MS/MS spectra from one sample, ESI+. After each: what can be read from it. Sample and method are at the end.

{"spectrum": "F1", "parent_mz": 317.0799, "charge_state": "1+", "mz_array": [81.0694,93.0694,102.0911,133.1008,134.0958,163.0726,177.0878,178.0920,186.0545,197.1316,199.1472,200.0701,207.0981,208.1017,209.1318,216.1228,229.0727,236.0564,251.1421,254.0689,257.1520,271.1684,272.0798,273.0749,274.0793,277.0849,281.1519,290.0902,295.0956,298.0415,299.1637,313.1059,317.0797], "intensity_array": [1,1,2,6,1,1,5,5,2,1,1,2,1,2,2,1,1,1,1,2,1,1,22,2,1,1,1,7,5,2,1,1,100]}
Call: Best ion formula, uncertain: C20H13O4+. Another ion of the same compound would help confirm this. Retention 4.4 min.

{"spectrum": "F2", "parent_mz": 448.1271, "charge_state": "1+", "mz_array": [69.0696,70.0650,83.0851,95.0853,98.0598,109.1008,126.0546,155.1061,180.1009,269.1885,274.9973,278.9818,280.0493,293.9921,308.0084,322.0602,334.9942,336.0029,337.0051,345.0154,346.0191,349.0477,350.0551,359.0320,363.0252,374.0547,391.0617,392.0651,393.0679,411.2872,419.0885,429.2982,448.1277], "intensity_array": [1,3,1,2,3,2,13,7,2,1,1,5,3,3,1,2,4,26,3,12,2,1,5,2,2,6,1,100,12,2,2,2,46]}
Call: Likely metal adduct ion. Confidence 0.50. Retention 4.4 min.

{"spectrum": "F3", "parent_mz": 249.1115, "charge_state": "1+", "mz_array": [67.0542,79.0540,81.0697,83.0489,93.0697,95.0853,105.0696,107.0852,109.0645,109.1009,119.0853,121.0645,133.1008,135.0802,135.1165,137.0594,139.0386,139.0749,147.0801,153.0906,161.0956,173.0955,175.0750,175.1113,179.1062,189.0906,189.1633,193.1219,203.1060,207.0644,207.1007,213.1631,231.0647,231.0997,231.1737,249.1112], "intensity_array": [25,10,16,19,23,41,19,11,14,88,25,21,21,12,11,34,29,15,14,11,18,10,9,10,13,16,94,10,10,9,16,16,33,12,21,100], "assignment": ["C5H7+ loss of C9H10O4","C6H7+ loss of C8H10O4","C6H9+ loss of C8H8O4","C5H7O+ loss of C9H10O3","C7H9+ loss of C7H8O4","C7H11+ loss of C7H6O4","C8H9+ loss of C6H8O4","C8H11+ loss of C6H6O4","C7H9O+ loss of C7H8O3","C8H13+ loss of C6H4O4","C9H11+ loss of C5H6O4","C8H9O+ loss of C6H8O3","C10H13+ loss of C4H4O4","C9H11O+ loss of C5H6O3","C10H15+ loss of C4H2O4","C8H9O2+ loss of C6H8O2","C7H7O3+ loss of C7H10O","C8H11O2+ loss of C6H6O2","C10H11O+ loss of C4H6O3","C9H13O2+ loss of C5H4O2","C11H13O+ loss of C3H4O3","C12H13O+ loss of C2H4O3","C11H11O2+ loss of C3H6O2","C12H15O+ loss of C2H2O3","C11H15O2+ loss of C3H2O2","C12H13O2+ loss of C2H4O2","","C12H17O2+ loss of C2O2","C13H15O2+ loss of CH2O2","C11H11O4+ loss of C3H6","C12H15O3+ loss of C2H2O","","","","","C14H17O4+ precursor"]}
Call: Composition C14H17O4+; not identified further. Confidence 0.95. Retention 4.4 min.
Structure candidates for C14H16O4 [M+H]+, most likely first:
Mycorradicin, CC(C=CC(=O)O)=CC=CC=C(C)C=CC(=O)O: 6%
Creolophin D, C=C1C(O)C2OC23CC2C4OC4(C)C(=O)C2C13C: 5%
something else: 89%

{"spectrum": "F4", "parent_mz": 399.1060, "charge_state": "1+", "mz_array": [69.0334,81.0697,105.0697,131.0852,133.1010,145.1008,150.0907,151.0386,152.0424,159.1163,161.0591,189.0546,201.1633,203.0691,207.0647,231.0647,232.0681,245.1513,249.0751,250.0783,302.1466,337.1584,380.1784], "intensity_array": [1,1,1,1,1,1,2,100,5,1,1,1,1,4,2,28,2,3,41,4,1,5,1], "assignment": ["","","","","","","","C8H7O3+","","","","","","","","C13H11O4+ loss of C8H8O4","","","C13H13O5+ loss of C8H6O3","","","",""]}
Call: Tentatively Mitorubrinol, Cc1cc(O)cc(O)c1C(=O)OC1(C)C(=O)C=C2C=C(C=CCO)OC=C2C1=O or a related isomer (C21H18O8, [M+H]+). Confidence 0.51. Retention 4.4 min.
Structure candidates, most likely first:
Mitorubrinol, Cc1cc(O)cc(O)c1C(=O)OC1(C)C(=O)C=C2C=C(C=CCO)OC=C2C1=O as [M+H]+: 40%
Montagnuphilone A, Cc1cc(O)cc(O)c1C(=O)OC1CC2=C(COC(C=CC(=O)O)=C2)C(=O)C1(C)O as [M+H-H2O]+: 4%
something else: 56%

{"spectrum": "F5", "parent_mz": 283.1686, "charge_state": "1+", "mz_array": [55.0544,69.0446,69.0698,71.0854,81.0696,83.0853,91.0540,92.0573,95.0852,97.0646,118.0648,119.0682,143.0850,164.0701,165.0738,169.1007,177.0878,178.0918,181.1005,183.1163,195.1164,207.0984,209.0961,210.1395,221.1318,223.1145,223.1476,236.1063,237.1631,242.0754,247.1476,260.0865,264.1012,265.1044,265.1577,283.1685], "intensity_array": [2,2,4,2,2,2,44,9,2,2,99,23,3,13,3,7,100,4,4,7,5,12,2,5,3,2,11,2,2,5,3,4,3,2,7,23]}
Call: Composition C19H23O2+; not identified further. A better scan would help confirm this. Some main peaks are unassigned, so the spectrum may be mixed. Retention 4.5 min.

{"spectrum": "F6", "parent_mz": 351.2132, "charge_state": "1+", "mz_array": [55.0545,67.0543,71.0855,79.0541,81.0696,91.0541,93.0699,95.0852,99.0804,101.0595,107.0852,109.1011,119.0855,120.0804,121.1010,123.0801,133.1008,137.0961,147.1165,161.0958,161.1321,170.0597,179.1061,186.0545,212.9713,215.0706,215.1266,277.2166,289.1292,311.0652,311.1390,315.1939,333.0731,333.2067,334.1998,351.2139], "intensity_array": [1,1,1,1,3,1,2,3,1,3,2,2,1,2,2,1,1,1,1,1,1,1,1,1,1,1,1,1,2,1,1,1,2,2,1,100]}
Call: Small ions: 161.1321 C12H17+, 147.1165 C11H15+, 137.0961 C9H13O+, 133.1008 C10H13+, 123.0801 C8H11O+, 120.0804 C8H10N+, 119.0855 C9H11+, 109.1011 C8H13+, 107.0852 C8H11+, 101.0595 C5H9O2+, 99.0804 C6H11O+, 95.0852 C7H11+, 93.0699 C7H9+, 91.0541 C7H7+, 81.0696 C6H9+, 79.0541 C6H7+, 71.0855 C5H11+, 67.0543 C5H7+, 55.0545 C4H7+. Commonly read as 120.0804 (phenylalanine immonium), 91.0541 (benzyl or tropylium), though other structures fit. Retention 4.5 min.

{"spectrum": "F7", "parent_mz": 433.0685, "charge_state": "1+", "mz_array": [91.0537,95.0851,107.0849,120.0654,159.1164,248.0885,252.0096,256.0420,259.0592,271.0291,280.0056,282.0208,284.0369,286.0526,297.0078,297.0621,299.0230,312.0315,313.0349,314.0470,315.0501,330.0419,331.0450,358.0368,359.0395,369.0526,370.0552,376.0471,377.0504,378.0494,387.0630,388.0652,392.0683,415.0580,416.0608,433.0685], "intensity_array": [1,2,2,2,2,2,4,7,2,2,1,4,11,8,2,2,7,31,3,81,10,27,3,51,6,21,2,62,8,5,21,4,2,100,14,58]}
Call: Probably not a sample metabolite as such: iron adduct ion, FeC18H21N2O7+. Confidence 0.57. Retention 4.5 min.

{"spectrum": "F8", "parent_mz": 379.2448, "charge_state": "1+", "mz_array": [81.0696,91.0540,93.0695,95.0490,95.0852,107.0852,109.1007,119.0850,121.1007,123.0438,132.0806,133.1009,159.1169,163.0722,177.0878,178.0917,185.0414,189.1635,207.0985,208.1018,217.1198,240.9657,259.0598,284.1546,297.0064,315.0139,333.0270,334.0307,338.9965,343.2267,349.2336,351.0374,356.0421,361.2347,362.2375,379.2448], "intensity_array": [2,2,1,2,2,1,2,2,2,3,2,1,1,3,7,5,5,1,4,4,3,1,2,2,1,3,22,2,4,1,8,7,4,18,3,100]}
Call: C20H36NaO5+; most likely C20H36O5 as [M+Na]+. No structure assigned. Retention 4.5 min.

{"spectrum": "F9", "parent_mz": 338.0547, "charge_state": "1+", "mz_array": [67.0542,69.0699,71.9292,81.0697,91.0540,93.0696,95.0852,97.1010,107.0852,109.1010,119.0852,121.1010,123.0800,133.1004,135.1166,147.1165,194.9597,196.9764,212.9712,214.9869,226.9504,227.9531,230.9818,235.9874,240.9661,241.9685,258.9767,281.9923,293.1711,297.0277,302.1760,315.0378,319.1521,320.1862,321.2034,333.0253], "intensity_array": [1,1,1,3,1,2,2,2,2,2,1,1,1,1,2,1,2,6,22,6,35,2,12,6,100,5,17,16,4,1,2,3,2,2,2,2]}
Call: Likely inorganic or metal-containing ion. Confidence 0.80. Retention 4.5 min.

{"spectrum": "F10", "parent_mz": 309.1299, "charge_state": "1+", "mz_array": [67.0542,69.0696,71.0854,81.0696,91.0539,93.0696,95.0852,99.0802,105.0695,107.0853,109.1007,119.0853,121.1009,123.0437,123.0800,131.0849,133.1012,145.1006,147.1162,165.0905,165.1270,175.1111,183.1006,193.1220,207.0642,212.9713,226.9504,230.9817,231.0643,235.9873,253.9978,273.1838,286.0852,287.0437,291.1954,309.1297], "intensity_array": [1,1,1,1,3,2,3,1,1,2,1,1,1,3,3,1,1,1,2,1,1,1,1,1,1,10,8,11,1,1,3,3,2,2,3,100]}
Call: Best ion formula, uncertain: C14H22NaO6+. A better scan would help confirm this. Retention 4.5 min.

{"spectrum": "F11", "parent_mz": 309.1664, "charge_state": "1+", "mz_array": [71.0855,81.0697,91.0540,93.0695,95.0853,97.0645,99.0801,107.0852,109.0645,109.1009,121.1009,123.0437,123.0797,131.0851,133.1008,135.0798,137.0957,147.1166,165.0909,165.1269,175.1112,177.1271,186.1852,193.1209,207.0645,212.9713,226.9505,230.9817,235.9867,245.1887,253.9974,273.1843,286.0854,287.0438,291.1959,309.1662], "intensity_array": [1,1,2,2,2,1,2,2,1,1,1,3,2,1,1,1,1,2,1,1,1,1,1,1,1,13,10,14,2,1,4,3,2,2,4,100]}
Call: Best ion formula, uncertain: C15H26NaO5+. The call may need more than this one scan. Retention 4.5 min.

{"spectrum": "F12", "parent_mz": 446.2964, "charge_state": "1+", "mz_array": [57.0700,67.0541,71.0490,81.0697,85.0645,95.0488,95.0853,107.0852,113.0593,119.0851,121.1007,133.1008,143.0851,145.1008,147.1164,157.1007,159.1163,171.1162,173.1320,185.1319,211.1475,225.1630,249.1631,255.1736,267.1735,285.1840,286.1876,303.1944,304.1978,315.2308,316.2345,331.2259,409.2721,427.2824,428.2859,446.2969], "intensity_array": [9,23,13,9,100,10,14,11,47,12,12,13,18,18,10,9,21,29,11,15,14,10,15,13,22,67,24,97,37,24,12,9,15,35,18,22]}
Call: C27H41O5+; most likely C27H40O5 as [M+H]+. No structure assigned. What was isolated is the M+1 isotope of that ion. Confidence 0.74. Retention 4.5 min.

{"spectrum": "F13", "parent_mz": 421.2391, "charge_state": "1+", "mz_array": [177.0878,178.0920,193.1190,207.0983,208.1016,223.1298,253.1400,283.1505,284.1530,301.1608,329.1924,359.2041], "intensity_array": [100,4,2,79,4,1,6,35,3,4,5,1], "assignment": ["C7H9N6+","","","C8H11N6O+","","","","","","","C13H25N6O4+ loss of C3H8O3",""]}
Call: Likely COCOCN(COC)c1nc(N(COC)COC)nc(N(COC)COC)n1 (C16H32N6O7, [M+H]+). Confidence 0.76. Retention 4.5 min.
Structure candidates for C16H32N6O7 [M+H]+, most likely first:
COCOCN(COC)c1nc(N(COC)COC)nc(N(COC)COC)n1: 76%
something else: 24%

{"spectrum": "F14", "parent_mz": 443.2210, "charge_state": "1+", "mz_array": [67.0542,85.0646,113.0594,121.0646,133.1011,169.1005,177.0878,179.1064,183.1160,191.1062,195.1164,207.0984,210.1390,223.1473,265.1579,283.1696,284.1727,285.1845,294.1158,295.2048,301.1801,311.2000,337.1580,349.1593,351.1742,367.2254,381.1844,382.1871,383.1998,389.2454,407.2562,413.2106,414.2125,425.2669,426.2692,443.2211], "intensity_array": [1,3,2,1,1,1,9,1,1,1,1,7,1,2,3,11,1,1,1,1,1,1,1,1,2,1,17,2,6,1,3,12,1,6,1,100], "assignment": ["C5H7+","C5H9O+","C6H9O2+","C8H9O+","C10H13+","","","C11H15O2+","","C12H15O2+","","","","","","","","","C10H17N5NaO4+ loss of C6H15NO3","","","","C12H22N6NaO4+ loss of C4H10O3","","C13H24N6NaO4+ loss of C3H8O3","","C14H26N6NaO5+ loss of C2H6O2","","C14H28N6NaO5+ loss of C2H4O2","","","C15H30N6NaO6+ loss of CH2O","","","","C16H32N6NaO7+ precursor"]}
Call: Tentatively COCOCN(COC)c1nc(N(COC)COC)nc(N(COC)COC)n1 or a related isomer (C16H32N6O7, [M+Na]+). Confidence 0.51. Retention 4.5 min.
Structure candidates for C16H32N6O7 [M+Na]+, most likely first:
COCOCN(COC)c1nc(N(COC)COC)nc(N(COC)COC)n1: 20%
COCN(COC)c1nc(N(COC)COC)nc(N(COC)COCCO)n1 (in silico): 4%
something else: 76%

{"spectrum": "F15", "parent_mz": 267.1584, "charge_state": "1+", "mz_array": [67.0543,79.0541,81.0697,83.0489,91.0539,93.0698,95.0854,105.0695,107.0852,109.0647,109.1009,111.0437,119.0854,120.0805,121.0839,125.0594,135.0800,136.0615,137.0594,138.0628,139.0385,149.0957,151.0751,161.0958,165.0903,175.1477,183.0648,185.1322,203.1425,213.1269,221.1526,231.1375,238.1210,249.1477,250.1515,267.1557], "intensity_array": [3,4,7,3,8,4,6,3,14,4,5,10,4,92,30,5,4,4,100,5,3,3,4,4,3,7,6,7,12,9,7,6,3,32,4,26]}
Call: Neutral losses: H2O to 249.1477, CH2O2 + H2O to 203.1425. Small ions: 137.0594 C8H9O2+, 125.0594 C7H9O2+, 120.0805 C8H10N+, 111.0437 C6H7O2+, 109.1009 C8H13+, 107.0852 C8H11+, 95.0854 C7H11+, 91.0539 C7H7+, 81.0697 C6H9+. Commonly read as 120.0805 (phenylalanine immonium), though other structures fit. Retention 4.5 min.

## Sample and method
Species: Alternaria
Instrument: Q Exactive
Study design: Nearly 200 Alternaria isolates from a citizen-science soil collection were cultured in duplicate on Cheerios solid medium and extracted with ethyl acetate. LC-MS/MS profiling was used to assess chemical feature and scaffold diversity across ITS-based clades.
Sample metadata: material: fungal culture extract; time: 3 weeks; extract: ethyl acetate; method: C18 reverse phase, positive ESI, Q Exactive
Data set: Chemical and Genetic Fungal Diversity
Keywords: LCMS, ALTERNARIA
